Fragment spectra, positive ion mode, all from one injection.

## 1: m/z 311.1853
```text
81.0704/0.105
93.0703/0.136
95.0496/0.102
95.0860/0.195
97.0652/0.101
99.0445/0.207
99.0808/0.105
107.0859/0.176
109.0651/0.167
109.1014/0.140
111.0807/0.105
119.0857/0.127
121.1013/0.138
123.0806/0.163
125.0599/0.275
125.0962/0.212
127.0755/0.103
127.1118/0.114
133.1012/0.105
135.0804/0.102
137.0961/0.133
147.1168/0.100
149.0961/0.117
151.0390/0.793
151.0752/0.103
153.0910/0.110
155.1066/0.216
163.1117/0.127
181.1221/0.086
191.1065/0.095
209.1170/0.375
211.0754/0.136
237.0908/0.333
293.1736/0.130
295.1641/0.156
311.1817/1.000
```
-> Fragments with one fitting formula: 147.1168 C11H15+, 133.1012 C10H13+, 127.1118 C8H15O+, 127.0755 C7H11O2+, 125.0599 C7H9O2+, 121.1013 C9H13+, 119.0857 C9H11+, 111.0807 C7H11O+, 109.1014 C8H13+, 109.0651 C7H9O+, 107.0859 C8H11+, 99.0808 C6H11O+, 99.0445 C5H7O2+, 97.0652 C6H9O+, 95.0860 C7H11+, 95.0496 C6H7O+, 93.0703 C7H9+, 81.0704 C6H9+. Retention time: 2.8 min.

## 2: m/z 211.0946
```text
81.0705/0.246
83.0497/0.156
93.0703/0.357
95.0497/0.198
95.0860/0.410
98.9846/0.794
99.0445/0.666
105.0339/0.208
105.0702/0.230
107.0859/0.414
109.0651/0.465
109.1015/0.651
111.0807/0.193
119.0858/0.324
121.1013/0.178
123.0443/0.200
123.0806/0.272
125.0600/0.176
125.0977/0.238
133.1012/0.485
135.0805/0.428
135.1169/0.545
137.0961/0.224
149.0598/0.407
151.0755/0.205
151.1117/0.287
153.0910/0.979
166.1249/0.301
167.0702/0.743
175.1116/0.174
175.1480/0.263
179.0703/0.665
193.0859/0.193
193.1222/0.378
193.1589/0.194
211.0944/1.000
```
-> C9H16NaO4+; most likely C9H16O4 as [M+Na]+. No structure assigned. This scan alone may not settle the call. Retention time: 2.8 min.
Possible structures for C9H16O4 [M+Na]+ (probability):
- Azelaic acid, O=C(O)CCCCCCCC(=O)O: 9%
- 4,6-dihydroxy-3,5,7-trimethyloxepan-2-one, CC1OC(=O)C(C)C(O)C(C)C1O: 3%
- not listed: 88%
Assigned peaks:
- 81.0705: C6H9+
- 83.0497: C5H7O+
- 93.0703: C7H9+
- 95.0497: C6H7O+
- 95.0860: C7H11+
- 99.0445: C5H7O2+
- 105.0339: C7H5O+
- 105.0702: C8H9+
- 107.0859: C8H11+
- 109.0651: C7H9O+
- 109.1015: C8H13+
- 111.0807: C7H11O+
- 119.0858: C9H11+
- 123.0443: C7H7O2+
- 125.0600: C7H9O2+
- 135.0805: C9H11O+
- 137.0961: C9H13O+
- 151.0755: C9H11O2+
- 153.0910: C9H13O2+
- 211.0944: C9H16NaO4+ precursor

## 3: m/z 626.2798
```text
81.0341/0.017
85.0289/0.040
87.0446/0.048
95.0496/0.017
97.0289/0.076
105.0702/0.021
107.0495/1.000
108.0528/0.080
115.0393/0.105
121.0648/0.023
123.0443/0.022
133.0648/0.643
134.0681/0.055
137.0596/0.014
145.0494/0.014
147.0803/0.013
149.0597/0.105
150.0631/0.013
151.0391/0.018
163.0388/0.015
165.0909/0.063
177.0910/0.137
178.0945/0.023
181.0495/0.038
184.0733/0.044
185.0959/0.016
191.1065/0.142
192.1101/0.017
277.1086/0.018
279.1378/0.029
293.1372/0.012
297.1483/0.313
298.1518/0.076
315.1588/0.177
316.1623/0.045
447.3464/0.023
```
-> Tentatively O=C(CCc1ccc(O)cc1)CC(CCc1ccc(O)cc1)OC1OCC(O)C(OC2OC(CO)C(O)C(O)C2O)C1O or a related isomer (C30H40O13, [M+NH4]+). Class: Diarylheptanoids. Retention time: 2.8 min.
Possible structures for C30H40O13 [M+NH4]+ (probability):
- O=C(CCc1ccc(O)cc1)CC(CCc1ccc(O)cc1)OC1OC(CO)C(O)C(O)C1OC1OCC(O)(CO)C1O: 5%
- O=C(CCc1ccc(O)cc1)CC(CCc1ccc(O)cc1)OC1OC(COC2OC(CO)C(O)C2O)C(O)C(O)C1O: 4%
- O=C(CCc1ccc(O)cc1)CC(CCc1ccc(O)cc1)OC1OC(COC2OCC(O)(CO)C2O)C(O)C(O)C1O: 4%
- O=C(CCc1ccc(O)cc1)CC(CCc1ccc(O)cc1)OC1OCC(O)C(OC2OC(CO)C(O)C(O)C2O)C1O: 3%
- not listed: 84%
Assigned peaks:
- 87.0446: C4H7O2+
- 97.0289: C5H5O2+
- 107.0495: C7H7O+
- 115.0393: C5H7O3+
- 133.0648: C9H9O+
- 149.0597: C9H9O2+
- 165.0909: C10H13O2+
- 177.0910: C11H13O2+
- 191.1065: C12H15O2+
- 297.1483: C19H21O3+
- 315.1588: C19H23O4+

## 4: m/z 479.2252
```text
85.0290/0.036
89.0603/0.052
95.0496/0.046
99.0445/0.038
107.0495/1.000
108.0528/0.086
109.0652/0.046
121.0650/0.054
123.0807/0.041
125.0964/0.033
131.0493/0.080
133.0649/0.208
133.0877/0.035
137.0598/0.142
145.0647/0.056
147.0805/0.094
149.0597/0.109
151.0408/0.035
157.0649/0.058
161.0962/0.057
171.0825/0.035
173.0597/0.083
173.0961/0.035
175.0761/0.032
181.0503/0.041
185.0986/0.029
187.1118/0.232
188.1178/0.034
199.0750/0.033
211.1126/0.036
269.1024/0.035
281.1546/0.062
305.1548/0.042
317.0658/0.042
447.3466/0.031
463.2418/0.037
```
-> Tentatively OCC1OC(OC(CCc2ccc(O)cc2)CC(O)CCc2ccc(O)cc2)C(O)C(O)C1O or a related isomer (C25H34O9, [M+H]+). Retention time: 2.9 min.
Possible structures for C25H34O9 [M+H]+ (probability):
- OCC1OC(OC(CCc2ccc(O)cc2)CC(O)CCc2ccc(O)cc2)C(O)C(O)C1O: 19%
- not listed: 81%
Assigned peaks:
- 89.0603: C4H9O2+
- 95.0496: C6H7O+
- 107.0495: C7H7O+
- 109.0652: C7H9O+
- 121.0650: C8H9O+
- 131.0493: C9H7O+
- 133.0649: C9H9O+
- 137.0598: C8H9O2+
- 145.0647: C10H9O+
- 147.0805: C10H11O+
- 149.0597: C9H9O2+
- 157.0649: C11H9O+
- 161.0962: C11H13O+
- 173.0597: C11H9O2+
- 181.0503: C9H9O4+
- 187.1118: C13H15O+
- 281.1546: C19H21O2+

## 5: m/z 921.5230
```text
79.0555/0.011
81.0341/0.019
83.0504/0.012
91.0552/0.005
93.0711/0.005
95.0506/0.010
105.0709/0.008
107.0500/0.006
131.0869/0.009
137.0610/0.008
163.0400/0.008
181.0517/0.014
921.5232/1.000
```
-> Ion formula probably C40H82NaO21+. Another ion of the same compound would help confirm this. Retention time: 2.9 min.

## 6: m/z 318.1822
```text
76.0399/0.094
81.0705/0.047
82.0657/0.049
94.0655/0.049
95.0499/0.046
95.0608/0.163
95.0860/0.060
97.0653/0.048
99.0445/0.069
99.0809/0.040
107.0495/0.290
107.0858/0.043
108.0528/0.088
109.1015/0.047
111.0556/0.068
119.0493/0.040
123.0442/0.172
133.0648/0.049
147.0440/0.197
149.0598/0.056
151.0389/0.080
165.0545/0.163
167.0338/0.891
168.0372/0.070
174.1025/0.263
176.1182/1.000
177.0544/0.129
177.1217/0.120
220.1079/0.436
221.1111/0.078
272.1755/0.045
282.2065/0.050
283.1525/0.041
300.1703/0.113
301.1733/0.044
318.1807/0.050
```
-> Fragments with one fitting formula: 174.1025 C10H12N3+, 123.0442 C7H7O2+, 111.0556 C5H7N2O+, 107.0495 C7H7O+, 99.0445 C5H7O2+, 95.0860 C7H11+, 95.0608 C5H7N2+, 76.0399 C2H6NO2+. Retention time: 2.9 min.

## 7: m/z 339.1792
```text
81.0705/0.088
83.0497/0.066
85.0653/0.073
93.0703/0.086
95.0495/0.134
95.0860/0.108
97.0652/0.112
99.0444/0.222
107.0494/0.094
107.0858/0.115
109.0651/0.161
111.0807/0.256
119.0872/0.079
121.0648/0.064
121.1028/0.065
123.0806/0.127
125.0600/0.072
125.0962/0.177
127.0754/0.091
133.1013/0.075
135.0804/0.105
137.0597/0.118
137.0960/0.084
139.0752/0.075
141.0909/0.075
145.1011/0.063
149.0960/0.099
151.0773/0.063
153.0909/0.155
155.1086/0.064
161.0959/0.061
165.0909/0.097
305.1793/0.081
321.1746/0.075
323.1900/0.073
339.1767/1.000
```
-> Ranked ion formulas (unconfirmed): C18H27O6+ (score 0.71, explains 96%). Assuming C18H27O6+: assigned ions: 165.0909 C10H13O2+, 161.0959 C11H13O+, 153.0909 C9H13O2+, 149.0960 C10H13O+, 145.1011 C11H13+, 141.0909 C8H13O2+, 139.0752 C8H11O2+, 137.0960 C9H13O+, 137.0597 C8H9O2+, 135.0804 C9H11O+, 133.1013 C10H13+, 127.0754 C7H11O2+, 125.0600 C7H9O2+, 121.0648 C8H9O+, 111.0807 C7H11O+, 109.0651 C7H9O+, 107.0858 C8H11+, 107.0494 C7H7O+, 99.0444 C5H7O2+, 97.0652 C6H9O+, 95.0860 C7H11+, 95.0495 C6H7O+, 93.0703 C7H9+, 85.0653 C5H9O+, 83.0497 C5H7O+, 81.0705 C6H9+. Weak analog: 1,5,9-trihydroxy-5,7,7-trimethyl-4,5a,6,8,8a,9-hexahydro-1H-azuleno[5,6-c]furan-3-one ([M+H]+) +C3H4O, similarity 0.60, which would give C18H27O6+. Retention time: 2.9 min.

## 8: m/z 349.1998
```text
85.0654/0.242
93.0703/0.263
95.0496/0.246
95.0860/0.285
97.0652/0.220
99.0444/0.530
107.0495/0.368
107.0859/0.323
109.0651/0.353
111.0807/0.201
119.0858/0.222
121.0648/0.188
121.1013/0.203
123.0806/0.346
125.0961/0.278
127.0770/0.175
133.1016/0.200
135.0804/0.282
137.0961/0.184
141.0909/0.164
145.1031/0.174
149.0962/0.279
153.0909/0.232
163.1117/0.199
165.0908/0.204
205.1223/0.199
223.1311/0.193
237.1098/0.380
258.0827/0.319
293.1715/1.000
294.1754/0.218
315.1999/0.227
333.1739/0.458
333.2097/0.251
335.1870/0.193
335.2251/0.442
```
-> Ion formula probably C20H29O5+. Another ion of the same compound would help confirm this. Retention time: 2.9 min.
Assigned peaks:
- 85.0654: C5H9O+
- 93.0703: C7H9+
- 95.0496: C6H7O+
- 95.0860: C7H11+
- 97.0652: C6H9O+
- 99.0444: C5H7O2+
- 107.0495: C7H7O+
- 107.0859: C8H11+
- 109.0651: C7H9O+
- 111.0807: C7H11O+
- 119.0858: C9H11+
- 121.0648: C8H9O+
- 121.1013: C9H13+
- 133.1016: C10H13+
- 135.0804: C9H11O+
- 137.0961: C9H13O+
- 141.0909: C8H13O2+
- 149.0962: C10H13O+
- 153.0909: C9H13O2+
- 163.1117: C11H15O+
- 165.0908: C10H13O2+
- 205.1223: C13H17O2+
- 335.1870: C19H27O5+

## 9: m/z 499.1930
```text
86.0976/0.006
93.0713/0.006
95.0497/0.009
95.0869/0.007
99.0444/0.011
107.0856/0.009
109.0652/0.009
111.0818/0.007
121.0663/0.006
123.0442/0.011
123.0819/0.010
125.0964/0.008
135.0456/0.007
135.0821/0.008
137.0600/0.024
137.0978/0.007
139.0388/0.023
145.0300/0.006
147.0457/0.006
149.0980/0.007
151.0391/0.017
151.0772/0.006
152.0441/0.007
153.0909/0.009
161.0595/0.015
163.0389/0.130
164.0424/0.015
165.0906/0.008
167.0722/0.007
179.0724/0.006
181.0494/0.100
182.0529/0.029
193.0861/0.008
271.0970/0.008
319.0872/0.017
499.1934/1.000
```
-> C25H32NaO9+; most likely C25H32O9 as [M+Na]+. No structure assigned. Another ion of the same compound would help confirm this. Retention time: 2.9 min.
Assigned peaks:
- 95.0497: C6H7O+
- 99.0444: C5H7O2+
- 107.0856: C8H11+
- 109.0652: C7H9O+
- 123.0442: C7H7O2+
- 137.0600: C8H9O2+
- 139.0388: C7H7O3+
- 151.0391: C8H7O3+
- 153.0909: C9H13O2+
- 161.0595: C10H9O2+
- 163.0389: C9H7O3+
- 165.0906: C10H13O2+
- 181.0494: C9H9O4+
- 193.0861: C11H13O3+
- 271.0970: C16H15O4+
- 499.1934: C25H32NaO9+ precursor

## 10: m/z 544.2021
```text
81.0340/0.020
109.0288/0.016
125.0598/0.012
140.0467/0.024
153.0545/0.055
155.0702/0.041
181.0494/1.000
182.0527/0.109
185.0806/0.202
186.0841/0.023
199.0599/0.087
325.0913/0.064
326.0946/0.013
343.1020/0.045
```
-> Tentatively COc1cc(C(=O)OCC2OC(Oc3cc(OC)c(OC)c(OC)c3)C(O)C(O)C2O)cc(OC)c1O or a related isomer (C24H30O13, [M+NH4]+). Class: Tannins. Retention time: 2.9 min.
Possible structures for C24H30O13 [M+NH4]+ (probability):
- COc1cc(C(=O)OCC2OC(Oc3cc(OC)c(OC)c(OC)c3)C(O)C(O)C2O)cc(OC)c1O: 38%
- not listed: 62%
Assigned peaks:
- 153.0545: C8H9O3+
- 155.0702: C8H11O3+
- 181.0494: C9H9O4+
- 185.0806: C9H13O4+
- 199.0599: C9H11O5+
- 325.0913: C15H17O8+
- 343.1020: C15H19O9+

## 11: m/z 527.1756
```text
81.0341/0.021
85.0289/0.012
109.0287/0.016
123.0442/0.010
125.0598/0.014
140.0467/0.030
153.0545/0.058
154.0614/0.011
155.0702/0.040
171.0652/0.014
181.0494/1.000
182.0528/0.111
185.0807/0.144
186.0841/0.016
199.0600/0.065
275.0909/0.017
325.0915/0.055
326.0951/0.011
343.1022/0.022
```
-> Tentatively COc1cc(C(=O)OCC2OC(Oc3cc(OC)c(OC)c(OC)c3)C(O)C(O)C2O)cc(OC)c1O or a related isomer (C24H30O13, [M+H]+). Class: Tannins. Retention time: 2.9 min.
Possible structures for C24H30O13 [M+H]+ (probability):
- COc1cc(C(=O)OCC2OC(Oc3cc(OC)c(OC)c(OC)c3)C(O)C(O)C2O)cc(OC)c1O: 12%
- COc1cc(OC)c(OC2OC(COC(=O)c3cc(OC)c(O)c(OC)c3)C(O)C(O)C2O)c(OC)c1 (in silico): 4%
- not listed: 84%
Assigned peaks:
- 153.0545: C8H9O3+
- 155.0702: C8H11O3+
- 181.0494: C9H9O4+
- 185.0807: C9H13O4+
- 199.0600: C9H11O5+
- 325.0915: C15H17O8+

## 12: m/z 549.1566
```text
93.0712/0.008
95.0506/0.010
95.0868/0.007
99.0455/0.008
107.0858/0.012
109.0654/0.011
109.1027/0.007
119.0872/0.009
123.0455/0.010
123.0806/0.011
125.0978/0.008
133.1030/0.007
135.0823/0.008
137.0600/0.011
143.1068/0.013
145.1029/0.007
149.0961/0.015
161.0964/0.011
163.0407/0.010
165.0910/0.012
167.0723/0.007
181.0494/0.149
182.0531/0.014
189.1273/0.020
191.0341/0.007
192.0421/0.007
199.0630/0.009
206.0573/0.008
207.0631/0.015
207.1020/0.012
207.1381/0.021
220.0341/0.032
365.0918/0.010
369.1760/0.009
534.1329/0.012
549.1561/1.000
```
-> Tentatively COc1cc(C(=O)OCC2OC(Oc3cc(OC)c(OC)c(OC)c3)C(O)C(O)C2O)cc(OC)c1O or a related isomer (C24H30O13, [M+Na]+). Class: Tannins. Retention time: 2.9 min.
Possible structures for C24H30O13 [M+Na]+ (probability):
- COc1cc(C(=O)OCC2OC(Oc3cc(OC)c(OC)c(OC)c3)C(O)C(O)C2O)cc(OC)c1O: 19%
- COc1cc(OC)c(OC2OC(COC(=O)c3cc(OC)c(O)c(OC)c3)C(O)C(O)C2O)c(OC)c1 (in silico): 3%
- not listed: 78%
Assigned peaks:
- 107.0858: C8H11+
- 109.0654: C7H9O+
- 137.0600: C8H9O2+
- 143.1068: C8H15O2+
- 149.0961: C10H13O+
- 161.0964: C11H13O+
- 165.0910: C10H13O2+
- 181.0494: C9H9O4+
- 189.1273: C13H17O+
- 191.0341: C10H7O4+
- 207.0631: C9H12NaO4+
- 207.1020: C12H15O3+
- 207.1381: C13H19O2+
- 220.0341: C9H9NaO5+•
- 549.1561: C24H30NaO13+ precursor

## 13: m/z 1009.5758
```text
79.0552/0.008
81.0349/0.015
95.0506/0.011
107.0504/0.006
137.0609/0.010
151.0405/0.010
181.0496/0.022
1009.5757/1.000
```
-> Ion formula probably C44H90NaO23+. Another ion of the same compound would help confirm this. Retention time: 3.0 min.

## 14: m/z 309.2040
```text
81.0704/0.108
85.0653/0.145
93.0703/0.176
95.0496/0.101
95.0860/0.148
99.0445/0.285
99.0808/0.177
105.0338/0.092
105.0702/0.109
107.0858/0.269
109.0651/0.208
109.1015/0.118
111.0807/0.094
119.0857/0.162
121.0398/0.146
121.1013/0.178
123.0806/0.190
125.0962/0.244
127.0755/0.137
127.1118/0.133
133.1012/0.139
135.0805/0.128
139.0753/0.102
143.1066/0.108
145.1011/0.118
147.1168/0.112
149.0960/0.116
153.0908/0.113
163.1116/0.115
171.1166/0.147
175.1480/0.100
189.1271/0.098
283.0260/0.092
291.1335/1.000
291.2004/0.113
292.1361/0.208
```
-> Composition C18H29O4+; not identified further. This scan alone may not settle the call. Retention time: 3.0 min.
Assigned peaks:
- 81.0704: C6H9+
- 85.0653: C5H9O+
- 93.0703: C7H9+
- 95.0496: C6H7O+
- 95.0860: C7H11+
- 99.0445: C5H7O2+
- 99.0808: C6H11O+
- 105.0338: C7H5O+
- 105.0702: C8H9+
- 107.0858: C8H11+
- 109.0651: C7H9O+
- 109.1015: C8H13+
- 111.0807: C7H11O+
- 119.0857: C9H11+
- 121.1013: C9H13+
- 127.0755: C7H11O2+
- 127.1118: C8H15O+
- 133.1012: C10H13+
- 135.0805: C9H11O+
- 139.0753: C8H11O2+
- 143.1066: C8H15O2+
- 145.1011: C11H13+
- 147.1168: C11H15+
- 149.0960: C10H13O+
- 153.0908: C9H13O2+
- 163.1116: C11H15O+
- 175.1480: C13H19+
- 189.1271: C13H17O+

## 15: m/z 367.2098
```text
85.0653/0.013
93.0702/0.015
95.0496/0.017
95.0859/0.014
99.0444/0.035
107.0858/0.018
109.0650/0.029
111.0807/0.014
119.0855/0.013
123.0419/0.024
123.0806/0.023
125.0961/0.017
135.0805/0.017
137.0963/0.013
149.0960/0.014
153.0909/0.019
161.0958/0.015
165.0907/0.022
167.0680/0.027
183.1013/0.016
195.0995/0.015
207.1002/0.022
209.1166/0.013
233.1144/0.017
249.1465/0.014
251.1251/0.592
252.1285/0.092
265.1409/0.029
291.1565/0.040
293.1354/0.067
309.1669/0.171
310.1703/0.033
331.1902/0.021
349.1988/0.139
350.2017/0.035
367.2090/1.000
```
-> C18H32NaO6+; most likely C18H32O6 as [M+Na]+. No structure assigned. Another ion of the same compound would help confirm this. Retention time: 3.0 min.
Assigned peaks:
- 99.0444: C5H7O2+
- 109.0650: C7H9O+
- 123.0419: C5H8NaO2+
- 167.0680: C7H12NaO3+
- 251.1251: C12H20NaO4+
- 265.1409: C13H22NaO4+
- 291.1565: C15H24NaO4+
- 293.1354: C14H22NaO5+
- 309.1669: C15H26NaO5+
- 349.1988: C18H30NaO5+
- 367.2090: C18H32NaO6+ precursor

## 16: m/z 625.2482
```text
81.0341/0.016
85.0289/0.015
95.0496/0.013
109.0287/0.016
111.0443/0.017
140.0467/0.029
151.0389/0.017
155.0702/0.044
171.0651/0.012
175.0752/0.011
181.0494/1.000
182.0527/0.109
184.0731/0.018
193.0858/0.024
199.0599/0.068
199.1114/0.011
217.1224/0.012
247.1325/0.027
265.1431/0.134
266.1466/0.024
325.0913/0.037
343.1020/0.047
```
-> Tentatively COc1cc(C(=O)OCC2OC(OC3CC4(C)COC(C)(C3)C4(O)C=CC(C)=CC(=O)O)C(O)C(O)C2O)cc(OC)c1O or a related isomer (C30H40O14, [M+H]+). Class: Tannins. Retention time: 3.0 min.
Possible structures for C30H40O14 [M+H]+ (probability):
- COc1cc(C(=O)OCC2OC(OC3CC4(C)COC(C)(C3)C4(O)C=CC(C)=CC(=O)O)C(O)C(O)C2O)cc(OC)c1O: 64%
- not listed: 36%
Assigned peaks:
- 155.0702: C8H11O3+
- 181.0494: C9H9O4+
- 199.0599: C9H11O5+
- 265.1431: C15H21O4+
- 343.1020: C15H19O9+

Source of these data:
Listed for the study as a whole: Homo sapiens, environmental samples
MS platform: Orbitrap (Q-Exactive)
Study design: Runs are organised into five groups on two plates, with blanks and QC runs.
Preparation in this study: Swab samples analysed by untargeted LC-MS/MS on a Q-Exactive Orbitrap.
Sample metadata: material: swab
Repository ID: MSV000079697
